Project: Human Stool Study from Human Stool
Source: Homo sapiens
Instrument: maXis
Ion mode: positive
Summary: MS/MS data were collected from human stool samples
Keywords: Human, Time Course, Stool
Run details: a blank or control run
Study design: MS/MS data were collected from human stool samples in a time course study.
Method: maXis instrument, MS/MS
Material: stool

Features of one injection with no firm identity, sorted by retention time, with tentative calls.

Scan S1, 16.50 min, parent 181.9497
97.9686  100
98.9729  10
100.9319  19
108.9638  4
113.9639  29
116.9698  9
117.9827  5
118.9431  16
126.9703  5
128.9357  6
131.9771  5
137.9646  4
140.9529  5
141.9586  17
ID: Reads as inorganic or metal-containing ion.

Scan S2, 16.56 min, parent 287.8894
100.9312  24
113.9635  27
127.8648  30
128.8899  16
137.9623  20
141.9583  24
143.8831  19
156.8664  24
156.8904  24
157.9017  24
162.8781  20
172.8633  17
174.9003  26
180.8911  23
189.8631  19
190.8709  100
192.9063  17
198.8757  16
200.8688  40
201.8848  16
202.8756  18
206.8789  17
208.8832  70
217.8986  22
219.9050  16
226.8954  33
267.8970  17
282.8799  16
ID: Reads as inorganic or metal-containing ion. A better scan would help confirm this.

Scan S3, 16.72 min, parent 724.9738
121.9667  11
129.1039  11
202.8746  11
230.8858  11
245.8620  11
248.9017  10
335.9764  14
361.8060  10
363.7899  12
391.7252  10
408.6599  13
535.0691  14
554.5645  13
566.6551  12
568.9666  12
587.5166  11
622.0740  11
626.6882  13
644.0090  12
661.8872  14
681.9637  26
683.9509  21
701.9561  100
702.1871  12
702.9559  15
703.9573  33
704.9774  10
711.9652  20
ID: Mass differences fit HNCO to 681.9637. Fragments with one fitting formula: 129.1039 C6H13N2O+.

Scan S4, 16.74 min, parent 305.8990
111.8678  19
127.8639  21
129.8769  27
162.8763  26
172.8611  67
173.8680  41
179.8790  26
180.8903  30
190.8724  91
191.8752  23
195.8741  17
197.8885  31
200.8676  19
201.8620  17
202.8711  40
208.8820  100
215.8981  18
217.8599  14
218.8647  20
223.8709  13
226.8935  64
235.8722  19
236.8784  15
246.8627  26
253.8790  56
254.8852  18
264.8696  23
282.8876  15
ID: Reads as inorganic or metal-containing ion. A better scan would help confirm this.

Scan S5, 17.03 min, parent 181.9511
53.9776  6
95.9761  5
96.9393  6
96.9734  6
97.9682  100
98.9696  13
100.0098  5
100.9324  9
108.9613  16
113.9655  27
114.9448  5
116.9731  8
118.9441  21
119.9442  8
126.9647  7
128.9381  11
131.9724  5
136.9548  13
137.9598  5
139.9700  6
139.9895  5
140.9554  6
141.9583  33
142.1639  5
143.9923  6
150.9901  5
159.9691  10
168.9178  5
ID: Reads as inorganic or metal-containing ion.
